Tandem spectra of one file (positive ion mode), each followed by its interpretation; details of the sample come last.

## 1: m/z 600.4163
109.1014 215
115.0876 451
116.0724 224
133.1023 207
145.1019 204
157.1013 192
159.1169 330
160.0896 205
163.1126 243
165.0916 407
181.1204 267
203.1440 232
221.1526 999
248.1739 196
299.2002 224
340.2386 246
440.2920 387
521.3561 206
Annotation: Low-mass fragments fit 159.1169 C12H15+, 157.1013 C12H13+, 145.1019 C11H13+, 133.1023 C10H13+, 115.0876 C5H11N2O+, 109.1014 C8H13+. Formula: undetermined. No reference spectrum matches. Observed at 761 s.

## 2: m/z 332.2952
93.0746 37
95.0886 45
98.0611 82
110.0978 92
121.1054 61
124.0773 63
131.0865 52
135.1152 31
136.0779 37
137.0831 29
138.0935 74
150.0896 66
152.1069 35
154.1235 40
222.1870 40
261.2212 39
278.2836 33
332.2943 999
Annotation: Ion formula probably C22H38NO+. Observed at 770 s.

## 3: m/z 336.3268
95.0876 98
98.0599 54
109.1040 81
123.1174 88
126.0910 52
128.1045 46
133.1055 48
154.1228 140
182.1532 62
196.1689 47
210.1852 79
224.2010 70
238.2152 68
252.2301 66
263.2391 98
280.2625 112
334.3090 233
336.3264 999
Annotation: Low-mass fragments fit 123.1174 C9H15+. Formula: undetermined. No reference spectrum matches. Observed at 773 s.

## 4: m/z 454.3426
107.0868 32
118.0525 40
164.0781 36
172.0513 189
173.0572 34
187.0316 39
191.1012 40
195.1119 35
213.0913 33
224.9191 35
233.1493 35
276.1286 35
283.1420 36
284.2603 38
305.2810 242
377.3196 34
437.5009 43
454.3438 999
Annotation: Low-mass fragments fit 107.0868 C8H11+. Formula: undetermined. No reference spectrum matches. Observed at 767 s.

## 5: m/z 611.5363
115.0882 999 C5H11N2O+
116.0721 537 C5H10NO2+
133.0979 166 C5H13N2O2+
159.0769 146 C6H11N2O3+
237.2204 242
254.2466 223
283.2625 135 C18H35O2+
333.2888 263
337.2781 150
351.3004 492 C21H39N2O2+
352.2878 469 C21H38NO3+
358.3250 150
365.3117 180
369.3100 715
370.3155 463
401.3271 138 C23H45O5+
550.4066 147
611.5380 629 precursor
Annotation: Ion C36H71N2O5+, likely [M+H]+ of C36H70N2O5; structure open. Class: Carboxylic acids and derivatives. Estimated probability 1.00. Observed at 775 s.
Structure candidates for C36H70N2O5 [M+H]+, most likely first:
  CCCCCCCCCCCCCCC(=O)OC(CCCCCCC)CCCCCCCC(=O)NC(CCCN)C(=O)O (in silico): 0.05
  CCCCCCCCCCCCCC(CC(=O)NC(CCCN)C(=O)O)OC(=O)CCCCCCCCCCCC(C)C (in silico): 0.05
  NAOrn 15:0/16:0, CCCCCCCCCCCCCCC(=O)OC(CCCCCCCC)CCCCCCC(=O)NC(CCCN)C(=O)O: 0.03
  CCCCCCCCCCCCCCC(=O)OC(CCCCCCCCCCCCC)CC(=O)NC(CCCN)C(=O)O (in silico): 0.03
  something else: 0.84

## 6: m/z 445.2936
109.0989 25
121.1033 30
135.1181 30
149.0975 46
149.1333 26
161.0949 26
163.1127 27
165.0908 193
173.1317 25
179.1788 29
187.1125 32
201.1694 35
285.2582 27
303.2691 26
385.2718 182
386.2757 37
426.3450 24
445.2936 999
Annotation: Mass differences fit C2H4O2 to 385.2718. Low-mass fragments fit 149.1333 C11H17+, 149.0975 C10H13O+, 135.1181 C10H15+. Tentative formulas, best first: C25H42NaO5+ (score 0.10, explains 78%). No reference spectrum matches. Observed at 767 s.

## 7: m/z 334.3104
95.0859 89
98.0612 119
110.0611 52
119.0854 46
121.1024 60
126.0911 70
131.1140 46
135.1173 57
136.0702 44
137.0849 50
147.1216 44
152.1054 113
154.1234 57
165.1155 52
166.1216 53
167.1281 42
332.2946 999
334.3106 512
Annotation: Composition C22H40NO+; not identified further. Observed at 768 s.

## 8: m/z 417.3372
123.0824 59
145.1004 62
147.1180 82 C11H15+
151.0761 999 C9H11O2+
152.0797 191
159.1166 66 C12H15+
161.1333 369 C12H17+
163.1112 60
165.0918 64 C10H13O2+
176.0835 65
177.0911 162 C11H13O2+
191.1077 336 C12H15O2+
192.1095 88
205.1228 118 C13H17O2+
255.2112 297 C19H27+
256.2117 60
273.2219 527 C19H29O+
274.2238 81
Annotation: Composition C27H45O3+; not identified further. A better scan would help confirm this. Estimated probability 0.96. Observed at 764 s.
Structure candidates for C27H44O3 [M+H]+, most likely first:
  Tigogenin, CC1CCC2(OC1)OC1CC3C4CCC5CC(O)CCC5(C)C4CCC3(C)C1C2C: 0.11
  CC1CCC2(OC1)OC1CC3C4CCC5CCC(O)CC5(C)C4CCC3(C)C1C2C: 0.05
  CC1=C(CCC(C)CO)OC2CC3C4CCC5CC(O)CCC5(C)C4CCC3(C)C12: 0.05
  CC1CCC2(OC1)OC1CC3C4CCC5CCCCC5(C)C4CC(O)C3(C)C1C2C: 0.04
  something else: 0.75

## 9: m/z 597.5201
115.0873 774 C5H11N2O+
163.1122 209 C11H15O+
165.0913 554 C10H13O2+
181.1216 349
203.1434 282 C14H19O+
219.1714 223 C10H23N2O3+
221.1536 999 C14H21O2+
237.2219 219 C16H29O+
299.2035 225 C20H27O2+
325.2165 274 C22H29O2+
337.2870 285 C20H37N2O2+
340.2392 473 C18H32N2O4+•
351.3004 302 C21H39N2O2+
352.2381 242
369.3126 291 C21H41N2O3+
440.2926 290
595.5402 230
597.5191 414 precursor
Annotation: Likely CCCCCCCCCCCCCCC(=O)OC(CCCCCCC)CCCCCCC(=O)NC(CCCN)C(=O)O or a close isomer (C35H68N2O5, [M+H]+). A better scan would help confirm this. Estimated probability 0.71. Observed at 762 s.
Structure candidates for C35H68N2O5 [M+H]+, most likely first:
  NAOrn 14:0/16:0, CCCCCCCCCCCCCC(=O)OC(CCCCCCCC)CCCCCCC(=O)NC(CCCN)C(=O)O: 0.10
  CCCCCCCCCCCCCCC(=O)OC(CCCCCCC)CCCCCCC(=O)NC(CCCN)C(=O)O: 0.04
  CCCCCCCCCCCCCCCC(=O)OC(CCCCCC)CCCCCCC(=O)NC(CCCN)C(=O)O: 0.03
  something else: 0.83

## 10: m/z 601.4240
145.1009 236 C11H13+
151.0750 218 C9H11O2+
159.1154 266
160.0893 236 C11H12O+•
163.1113 223
165.0923 599 C10H13O2+
169.1031 188 C13H13+
203.1456 218
207.1358 190
221.1532 999 C14H21O2+
287.2019 213 C19H27O2+
299.2003 245 C20H27O2+
313.2122 250
325.2140 285
340.2409 407 C23H32O2+•
352.2413 372 C24H32O2+•
440.2917 222 C28H40O4+•
520.3521 200
Annotation: Ion formula probably C40H57O4+. Estimated probability 0.79. Observed at 778 s.

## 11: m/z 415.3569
105.0704 23
123.0828 47
147.1166 27
151.0763 999 C9H11O2+
152.0793 121
159.1174 24
161.1316 65
165.0915 24
173.0958 29
177.0913 86 C11H13O2+
191.1075 240 C12H15O2+
192.1123 25
205.1216 60
255.2112 78 C19H27+
273.2212 115 C19H29O+
274.2223 27
Annotation: Ion formula probably C28H47O2+. Class: Prenol lipids. Estimated probability 0.87. Observed at 765 s.
Structure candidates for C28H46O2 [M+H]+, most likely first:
  CC(C)=CCCC(C)CCCC(C)CCCC1(C)CCc2cc(O)c(C)c(C)c2O1: 0.23
  CC(C)=CCCC(C)CCCC(C)CCCC1(C)CCc2c(C)c(O)cc(C)c2O1: 0.13
  something else: 0.64

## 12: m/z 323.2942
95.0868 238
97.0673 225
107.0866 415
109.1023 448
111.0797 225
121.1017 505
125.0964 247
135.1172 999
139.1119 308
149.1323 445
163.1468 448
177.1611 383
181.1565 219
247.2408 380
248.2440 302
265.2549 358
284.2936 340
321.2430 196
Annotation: Composition C21H39O2+; not identified further. Observed at 760 s.

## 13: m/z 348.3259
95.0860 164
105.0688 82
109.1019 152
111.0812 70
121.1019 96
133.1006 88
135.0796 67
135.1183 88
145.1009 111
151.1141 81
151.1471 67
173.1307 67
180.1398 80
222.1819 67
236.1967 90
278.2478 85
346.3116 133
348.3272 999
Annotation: Tentative formulas, best first: C23H42NO+ (score 0.70, explains 63%). The first would be C23H41NO as [M+H]+. If C23H42NO+: main product ions: 278.2478 C18H32NO+, 180.1398 C11H18NO+, 145.1009 C11H13+, 135.1183 C10H15+, 121.1019 C9H13+, 111.0812 C7H11O+, 109.1019 C8H13+, 95.0860 C7H11+. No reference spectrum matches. Observed at 775 s.

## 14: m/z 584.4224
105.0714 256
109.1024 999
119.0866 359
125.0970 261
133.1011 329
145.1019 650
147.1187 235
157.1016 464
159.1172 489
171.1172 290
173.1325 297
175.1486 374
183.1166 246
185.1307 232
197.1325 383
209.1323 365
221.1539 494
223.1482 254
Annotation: Low-mass fragments fit 171.1172 C13H15+, 159.1172 C12H15+, 157.1016 C12H13+, 145.1019 C11H13+, 133.1011 C10H13+, 125.0970 C8H13O+, 119.0866 C9H11+, 109.1024 C8H13+, 105.0714 C8H9+. Formula: undetermined. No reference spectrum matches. Observed at 768 s.

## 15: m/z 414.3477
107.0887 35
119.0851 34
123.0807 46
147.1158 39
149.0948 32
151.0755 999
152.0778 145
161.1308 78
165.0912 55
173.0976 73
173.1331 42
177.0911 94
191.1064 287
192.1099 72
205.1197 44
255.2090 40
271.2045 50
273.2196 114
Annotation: Tentative formulas, best first: C26H44N3O+ (score 0.18, explains 64%). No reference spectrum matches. Observed at 769 s.

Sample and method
Sample origin: Homo sapiens
Acquired on: maXis
Study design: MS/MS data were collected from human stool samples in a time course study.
Method: maXis instrument, MS/MS
Material: stool
Study: Human Stool Study from Human Stool
Accession: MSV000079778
